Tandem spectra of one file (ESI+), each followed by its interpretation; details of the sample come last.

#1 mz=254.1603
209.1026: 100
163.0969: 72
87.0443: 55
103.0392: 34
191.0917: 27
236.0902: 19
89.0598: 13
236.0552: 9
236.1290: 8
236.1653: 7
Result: Likely formula C10H20O6 ([M+NH4]+, ion C10H24NO6+). (p = 0.79). Retention time: 87 s.
Annotated peaks: 209.1026 C8H17O6+ | 191.0917 C8H15O5+ | 163.0969 C7H15O4+ | 103.0392 C4H7O3+ | 89.0598 C4H9O2+ | 87.0443 C4H7O2+

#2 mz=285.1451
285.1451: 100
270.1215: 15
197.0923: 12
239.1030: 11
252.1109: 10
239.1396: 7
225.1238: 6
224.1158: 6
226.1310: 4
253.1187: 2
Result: Likely Palythene, CC=CNC1=C(OC)C(=NCC(=O)O)CC(O)(CO)C1 (C13H20N2O5, [M+H]+). (p = 0.76). Retention time: 61 s.
Candidates for C13H20N2O5 [M+H]+, with the chance of each: Palythene, CC=CNC1=C(OC)C(=NCC(=O)O)CC(O)(CO)C1 76% | none of these 24%
Annotated peaks: 285.1451 precursor | 270.1215 C12H18N2O5+• | 253.1187 C12H17N2O4+ | 252.1109 C12H16N2O4+• | 239.1396 C12H19N2O3+ | 239.1030 C11H15N2O4+ | 226.1310 C11H18N2O3+• | 225.1238 C11H17N2O3+ (piece *N=C1CC(O)(CO)CC(NC=CC)=C1OC) | 224.1158 C11H16N2O3+• | 197.0923 C9H13N2O3+

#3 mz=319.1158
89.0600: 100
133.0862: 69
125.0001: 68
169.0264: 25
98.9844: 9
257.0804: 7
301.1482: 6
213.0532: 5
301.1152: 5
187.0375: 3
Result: By mass alone: 89.0600 C4H9O2+. Formula candidates: C10H24O9P+ 0.37; C15H20NaO6+ 0.12. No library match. Retention time: 76 s.

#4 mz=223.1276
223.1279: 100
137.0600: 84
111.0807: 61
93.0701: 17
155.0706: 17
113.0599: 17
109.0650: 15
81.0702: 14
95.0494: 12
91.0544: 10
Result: By mass alone: 93.0701 C7H9+, 91.0544 C7H7+, 81.0702 C6H9+. No confident formula. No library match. Retention time: 57 s.

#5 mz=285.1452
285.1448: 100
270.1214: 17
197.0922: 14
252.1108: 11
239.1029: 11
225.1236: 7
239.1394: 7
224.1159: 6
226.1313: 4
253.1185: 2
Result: Likely Palythene, CC=CNC1=C(OC)C(=NCC(=O)O)CC(O)(CO)C1 (C13H20N2O5, [M+H]+). Likely class: Carboxylic acids and derivatives. (p = 0.76). Retention time: 55 s.
Candidates for C13H20N2O5 [M+H]+, with the chance of each: Palythene, CC=CNC1=C(OC)C(=NCC(=O)O)CC(O)(CO)C1 76% | none of these 24%
Annotated peaks: 285.1448 precursor | 270.1214 C12H18N2O5+• | 253.1185 C12H17N2O4+ | 252.1108 C12H16N2O4+• | 239.1394 C12H19N2O3+ | 239.1029 C11H15N2O4+ | 226.1313 C11H18N2O3+• | 225.1236 C11H17N2O3+ (piece *N=C1CC(O)(CO)CC(NC=CC)=C1OC) | 224.1159 C11H16N2O3+• | 197.0922 C9H13N2O3+

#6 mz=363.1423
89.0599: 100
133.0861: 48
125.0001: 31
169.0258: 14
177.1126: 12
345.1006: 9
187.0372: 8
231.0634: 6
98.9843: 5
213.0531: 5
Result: Tentatively hexaethylene glycol monophosphate, O=P(O)(O)OCCOCCOCCOCCOCCOCCO (C12H27O10P, [M+H]+). Likely class: Organic phosphoric acids and derivatives. (p = 0.63). Retention time: 89 s.
Candidates for C12H27O10P [M+H]+, with the chance of each: hexaethylene glycol monophosphate, O=P(O)(O)OCCOCCOCCOCCOCCOCCO 63% | bis[2-[2-(2-hydroxyethoxy)ethoxy]ethyl] hydrogen phosphate, O=P(O)(OCCOCCOCCO)OCCOCCOCCO 11% | none of these 26%
Annotated peaks: 231.0634 C6H16O7P+ | 213.0531 C6H14O6P+ | 187.0372 C4H12O6P+ | 177.1126 C8H17O4+ | 169.0258 C4H10O5P+ | 125.0001 C2H6O4P+ | 98.9843 H4O4P+ | 89.0599 C4H9O2+

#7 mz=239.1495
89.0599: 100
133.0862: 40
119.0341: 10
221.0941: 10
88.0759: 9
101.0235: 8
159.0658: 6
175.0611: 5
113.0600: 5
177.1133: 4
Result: Likely pentaethylene glycol, OCCOCCOCCOCCOCCO (C10H22O6, [M+H]+). (p = 0.81). Retention time: 59 s.
Candidates for C10H22O6 [M+H]+, with the chance of each: pentaethylene glycol, OCCOCCOCCOCCOCCO 81% | none of these 19%
Annotated peaks: 177.1133 C8H17O4+ (piece *CCOCCOCCOCCO) | 159.0658 C7H11O4+ | 119.0341 C4H7O4+ | 113.0600 C6H9O2+ | 101.0235 C4H5O3+ | 89.0599 C4H9O2+ (piece *CCOCCO)

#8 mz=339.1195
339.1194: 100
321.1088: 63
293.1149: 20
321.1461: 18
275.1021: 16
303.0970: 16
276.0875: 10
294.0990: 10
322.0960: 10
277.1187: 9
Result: Likely formula C15H18N2O7 ([M+H]+, ion C15H19N2O7+). (p = 0.84). Retention time: 83 s.
Annotated peaks: 339.1194 precursor | 321.1088 C15H17N2O6+ | 277.1187 C14H17N2O4+ | 276.0875 C14H14NO5+

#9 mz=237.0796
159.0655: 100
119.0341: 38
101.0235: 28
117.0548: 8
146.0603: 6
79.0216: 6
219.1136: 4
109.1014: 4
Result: Formula candidates: C9H17O5S+ 0.82. If right, neutral C9H16O5S, [M+H]+. Under C9H17O5S+: fragment formulas: 159.0655 C7H11O4+, 119.0341 C4H7O4+, 117.0548 C5H9O3+, 101.0235 C4H5O3+, 79.0216 C2H7OS+. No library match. Retention time: 69 s.

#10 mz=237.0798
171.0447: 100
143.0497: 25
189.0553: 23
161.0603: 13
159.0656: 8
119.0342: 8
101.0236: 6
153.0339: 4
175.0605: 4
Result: By mass alone: 159.0656 C7H11O4+, 119.0342 C4H7O4+, 101.0236 C4H5O3+. Formula candidates: C12H14ClN2O+ 0.09. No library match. Retention time: 47 s.

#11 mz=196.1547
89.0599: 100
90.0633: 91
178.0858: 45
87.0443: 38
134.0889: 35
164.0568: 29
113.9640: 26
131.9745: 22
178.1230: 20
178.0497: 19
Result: Tentative composition C8H22NO4+. Another ion of the same compound would help confirm this. Retention time: 60 s.

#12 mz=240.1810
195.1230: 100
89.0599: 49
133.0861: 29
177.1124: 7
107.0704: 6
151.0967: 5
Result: Likely 3,6,9,12-Tetraoxatetradecan-1-ol, CCOCCOCCOCCOCCO (C10H22O5, [M+NH4]+). Likely class: Organooxygen compounds. (p = 0.73). Retention time: 82 s.
Candidates for C10H22O5 [M+NH4]+, with the chance of each: 3,6,9,12-Tetraoxatetradecan-1-ol, CCOCCOCCOCCOCCO 73% | none of these 27%
Annotated peaks: 195.1230 C8H19O5+ | 177.1124 C8H17O4+ | 151.0967 C6H15O4+ (piece *OCCOCCOCCO) | 107.0704 C4H11O3+ (piece *OCCOCCO) | 89.0599 C4H9O2+

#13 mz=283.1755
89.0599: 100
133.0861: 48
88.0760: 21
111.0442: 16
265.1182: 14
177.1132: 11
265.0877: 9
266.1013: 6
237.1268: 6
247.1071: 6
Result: Tentatively Hexaethylene glycol, OCCOCCOCCOCCOCCOCCO (C12H26O7, [M+H]+). Likely class: Organooxygen compounds. (p = 0.67). Retention time: 82 s.
Candidates for C12H26O7 [M+H]+, with the chance of each: Hexaethylene glycol, OCCOCCOCCOCCOCCOCCO 67% | none of these 33%
Annotated peaks: 177.1132 C8H17O4+ | 111.0442 C6H7O2+ | 89.0599 C4H9O2+

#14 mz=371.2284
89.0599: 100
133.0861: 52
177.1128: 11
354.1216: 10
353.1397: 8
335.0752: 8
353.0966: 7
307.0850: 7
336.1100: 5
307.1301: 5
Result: Tentatively Octaethylene glycol, OCCOCCOCCOCCOCCOCCOCCOCCO (C16H34O9, [M+H]+). This scan alone may not settle the call. (p = 0.70). Retention time: 84 s.
Candidates for C16H34O9 [M+H]+, with the chance of each: Octaethylene glycol, OCCOCCOCCOCCOCCOCCOCCOCCO 70% | none of these 30%
Annotated peaks: 177.1128 C8H17O4+ | 89.0599 C4H9O2+

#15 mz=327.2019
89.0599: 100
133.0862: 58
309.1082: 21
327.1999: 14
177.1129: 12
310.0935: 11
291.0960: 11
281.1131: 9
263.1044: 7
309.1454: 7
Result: Best structure, with high confidence: heptaethylene glycol, OCCOCCOCCOCCOCCOCCOCCO (C14H30O8, [M+H]+). Likely class: Organooxygen compounds. This scan alone may not settle the call. (p = 0.92). Retention time: 84 s.
Candidates for C14H30O8 [M+H]+, with the chance of each: heptaethylene glycol, OCCOCCOCCOCCOCCOCCOCCO 92% | none of these 8%
Annotated peaks: 327.1999 precursor | 177.1129 C8H17O4+ (piece *CCOCCOCCOCCO) | 89.0599 C4H9O2+ (piece *CCOCCO)

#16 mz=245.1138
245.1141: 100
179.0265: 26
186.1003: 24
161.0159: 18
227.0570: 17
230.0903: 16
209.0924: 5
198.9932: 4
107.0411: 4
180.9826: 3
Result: Ion formula C10H17N2O5+; adduct and structure open. Retention time: 45 s.

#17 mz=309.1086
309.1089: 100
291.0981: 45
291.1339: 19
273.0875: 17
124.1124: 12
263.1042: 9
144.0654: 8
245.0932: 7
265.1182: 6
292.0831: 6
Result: Likely formula C14H16N2O6 ([M+H]+, ion C14H17N2O6+). (p = 0.85). Retention time: 72 s.
Annotated peaks: 309.1089 precursor | 291.0981 C14H15N2O5+ | 273.0875 C14H13N2O4+ | 265.1182 C13H17N2O4+ | 245.0932 C13H13N2O3+ | 144.0654 C6H10NO3+ | 124.1124 C8H14N+

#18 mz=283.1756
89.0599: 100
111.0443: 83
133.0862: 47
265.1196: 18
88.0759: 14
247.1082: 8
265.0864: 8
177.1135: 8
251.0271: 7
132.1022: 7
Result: By mass alone: 132.1022 C6H14NO2+, 89.0599 C4H9O2+, 88.0759 C4H10NO+. No confident formula. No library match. Retention time: 75 s.

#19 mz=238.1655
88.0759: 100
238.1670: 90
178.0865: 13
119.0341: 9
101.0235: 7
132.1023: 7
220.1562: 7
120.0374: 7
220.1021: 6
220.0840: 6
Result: Formula candidates: C10H24NO5+ 0.64. Under C10H24NO5+: main product ions: 132.1023 C6H14NO2+, 119.0341 C4H7O4+, 101.0235 C4H5O3+, 88.0759 C4H10NO+. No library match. Retention time: 58 s.

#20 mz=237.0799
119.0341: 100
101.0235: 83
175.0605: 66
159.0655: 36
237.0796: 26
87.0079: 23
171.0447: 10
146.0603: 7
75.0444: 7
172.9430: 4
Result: By mass alone: 159.0655 C7H11O4+, 119.0341 C4H7O4+, 101.0235 C4H5O3+, 87.0079 C3H3O3+, 75.0444 C3H7O2+. Formula candidates: C9H17O5S+ 0.26. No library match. Retention time: 56 s.

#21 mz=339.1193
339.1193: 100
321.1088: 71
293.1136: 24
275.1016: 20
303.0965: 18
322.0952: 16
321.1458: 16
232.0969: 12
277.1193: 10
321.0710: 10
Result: Likely formula C15H18N2O7 ([M+H]+, ion C15H19N2O7+). (p = 0.84). Retention time: 75 s.
Annotated peaks: 339.1193 precursor | 321.1088 C15H17N2O6+ | 293.1136 C14H17N2O5+ | 277.1193 C14H17N2O4+ | 232.0969 C13H14NO3+

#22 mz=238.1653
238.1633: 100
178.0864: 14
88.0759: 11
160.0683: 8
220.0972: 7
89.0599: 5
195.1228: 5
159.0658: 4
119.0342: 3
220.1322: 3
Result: By mass alone: 89.0599 C4H9O2+, 88.0759 C4H10NO+. No confident formula. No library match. Retention time: 71 s.

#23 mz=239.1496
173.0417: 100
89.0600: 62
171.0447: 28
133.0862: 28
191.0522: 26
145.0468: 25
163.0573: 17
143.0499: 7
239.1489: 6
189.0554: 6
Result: Ion formula C10H23O6+; adduct and structure open. This scan alone may not settle the call. Some main peaks are unassigned, so the spectrum may be mixed. Retention time: 48 s.

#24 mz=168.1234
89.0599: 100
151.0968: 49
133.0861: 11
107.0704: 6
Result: Likely Triethylene glycol, OCCOCCOCCO (C6H14O4, [M+NH4]+). (p = 0.81). Retention time: 60 s.
Candidates for C6H14O4 [M+NH4]+, with the chance of each: Triethylene glycol, OCCOCCOCCO 81% | none of these 19%
Annotated peaks: 151.0968 C6H15O4+ | 107.0704 C4H11O3+ (piece *OCCOCCO) | 89.0599 C4H9O2+ (piece *CCOCCO)

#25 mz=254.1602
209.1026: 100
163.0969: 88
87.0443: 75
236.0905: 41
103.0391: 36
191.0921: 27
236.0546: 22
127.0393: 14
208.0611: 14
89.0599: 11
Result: Likely formula C10H20O6 ([M+NH4]+, ion C10H24NO6+). (p = 0.77). Retention time: 81 s.
Annotated peaks: 209.1026 C8H17O6+ | 191.0921 C8H15O5+ | 163.0969 C7H15O4+ | 127.0393 C6H7O3+ | 103.0391 C4H7O3+ | 89.0599 C4H9O2+ | 87.0443 C4H7O2+

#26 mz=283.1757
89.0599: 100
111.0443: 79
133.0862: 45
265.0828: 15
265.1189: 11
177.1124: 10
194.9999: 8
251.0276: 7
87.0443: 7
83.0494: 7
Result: Likely Hexaethylene glycol, OCCOCCOCCOCCOCCOCCO (C12H26O7, [M+H]+). (p = 0.77). Retention time: 58 s.
Candidates for C12H26O7 [M+H]+, with the chance of each: Hexaethylene glycol, OCCOCCOCCOCCOCCOCCO 77% | none of these 23%
Annotated peaks: 177.1124 C8H17O4+ (piece *CCOCCOCCOCCO) | 111.0443 C6H7O2+ | 89.0599 C4H9O2+ (piece *CCOCCO) | 87.0443 C4H7O2+ | 83.0494 C5H7O+

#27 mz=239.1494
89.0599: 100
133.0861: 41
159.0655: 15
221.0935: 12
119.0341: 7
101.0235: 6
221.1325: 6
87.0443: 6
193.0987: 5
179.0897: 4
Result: Likely pentaethylene glycol, OCCOCCOCCOCCOCCO (C10H22O6, [M+H]+). (p = 0.82). Retention time: 67 s.
Candidates for C10H22O6 [M+H]+, with the chance of each: pentaethylene glycol, OCCOCCOCCOCCOCCO 82% | none of these 18%
Annotated peaks: 159.0655 C7H11O4+ | 119.0341 C4H7O4+ | 101.0235 C4H5O3+ | 89.0599 C4H9O2+ (piece *CCOCCO) | 87.0443 C4H7O2+

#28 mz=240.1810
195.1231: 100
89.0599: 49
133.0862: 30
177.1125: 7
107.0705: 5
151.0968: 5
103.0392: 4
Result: Likely 3,6,9,12-Tetraoxatetradecan-1-ol, CCOCCOCCOCCOCCO (C10H22O5, [M+NH4]+). (p = 0.73). Retention time: 88 s.
Candidates for C10H22O5 [M+NH4]+, with the chance of each: 3,6,9,12-Tetraoxatetradecan-1-ol, CCOCCOCCOCCOCCO 73% | none of these 27%
Annotated peaks: 195.1231 C8H19O5+ | 177.1125 C8H17O4+ | 151.0968 C6H15O4+ (piece *OCCOCCOCCO) | 107.0705 C4H11O3+ (piece *OCCOCCO) | 103.0392 C4H7O3+ | 89.0599 C4H9O2+

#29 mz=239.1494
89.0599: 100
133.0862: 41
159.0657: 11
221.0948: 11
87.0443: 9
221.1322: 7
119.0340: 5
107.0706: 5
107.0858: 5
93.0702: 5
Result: Likely pentaethylene glycol, OCCOCCOCCOCCOCCO (C10H22O6, [M+H]+). (p = 0.77). Retention time: 72 s.
Candidates for C10H22O6 [M+H]+, with the chance of each: pentaethylene glycol, OCCOCCOCCOCCOCCO 77% | none of these 23%
Annotated peaks: 159.0657 C7H11O4+ | 119.0340 C4H7O4+ | 107.0858 C8H11+ | 107.0706 C4H11O3+ (piece *OCCOCCO) | 93.0702 C7H9+ | 89.0599 C4H9O2+ (piece *CCOCCO) | 87.0443 C4H7O2+

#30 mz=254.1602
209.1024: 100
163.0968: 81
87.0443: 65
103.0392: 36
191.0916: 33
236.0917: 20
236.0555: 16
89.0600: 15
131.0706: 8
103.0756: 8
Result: Likely formula C10H20O6 ([M+NH4]+, ion C10H24NO6+). (p = 0.78). Retention time: 93 s.
Annotated peaks: 209.1024 C8H17O6+ | 191.0916 C8H15O5+ | 163.0968 C7H15O4+ | 131.0706 C6H11O3+ | 103.0756 C5H11O2+ | 103.0392 C4H7O3+ | 89.0600 C4H9O2+ | 87.0443 C4H7O2+

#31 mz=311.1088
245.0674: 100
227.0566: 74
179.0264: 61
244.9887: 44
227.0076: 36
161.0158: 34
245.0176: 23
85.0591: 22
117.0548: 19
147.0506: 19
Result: By mass alone: 117.0548 C5H9O3+. No confident formula. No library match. Retention time: 53 s.

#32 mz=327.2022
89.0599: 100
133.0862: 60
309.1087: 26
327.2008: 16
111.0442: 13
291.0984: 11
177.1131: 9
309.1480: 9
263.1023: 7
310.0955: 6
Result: Best structure, with high confidence: heptaethylene glycol, OCCOCCOCCOCCOCCOCCOCCO (C14H30O8, [M+H]+). Likely class: Organooxygen compounds. This scan alone may not settle the call. (p = 0.91). Retention time: 59 s.
Candidates for C14H30O8 [M+H]+, with the chance of each: heptaethylene glycol, OCCOCCOCCOCCOCCOCCOCCO 91% | none of these 9%
Annotated peaks: 327.2008 precursor | 177.1131 C8H17O4+ (piece *CCOCCOCCOCCO) | 111.0442 C6H7O2+ | 89.0599 C4H9O2+ (piece *CCOCCO)

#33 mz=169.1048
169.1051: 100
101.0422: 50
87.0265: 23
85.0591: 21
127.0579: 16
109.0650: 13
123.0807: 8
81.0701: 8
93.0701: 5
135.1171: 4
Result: Ion formula C10H17S+; adduct and structure open. This scan alone may not settle the call. (p = 0.97). Retention time: 90 s.
Annotated peaks: 169.1051 precursor | 135.1171 C10H15+ | 127.0579 C7H11S+ | 101.0422 C5H9S+ | 93.0701 C7H9+ | 87.0265 C4H7S+ | 81.0701 C6H9+

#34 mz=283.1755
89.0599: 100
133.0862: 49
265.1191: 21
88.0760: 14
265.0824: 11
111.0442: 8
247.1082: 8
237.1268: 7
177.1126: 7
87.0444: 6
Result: By mass alone: 89.0599 C4H9O2+, 88.0760 C4H10NO+. No confident formula. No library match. Retention time: 89 s.

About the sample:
Source given for the study: environmental samples
Acquired on: Q Exactive
Study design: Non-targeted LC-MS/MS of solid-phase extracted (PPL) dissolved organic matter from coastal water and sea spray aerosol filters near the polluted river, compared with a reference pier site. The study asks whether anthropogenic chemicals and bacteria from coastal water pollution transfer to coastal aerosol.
This injection: material: coastal water dissolved organic matter (PPL extract)
Project: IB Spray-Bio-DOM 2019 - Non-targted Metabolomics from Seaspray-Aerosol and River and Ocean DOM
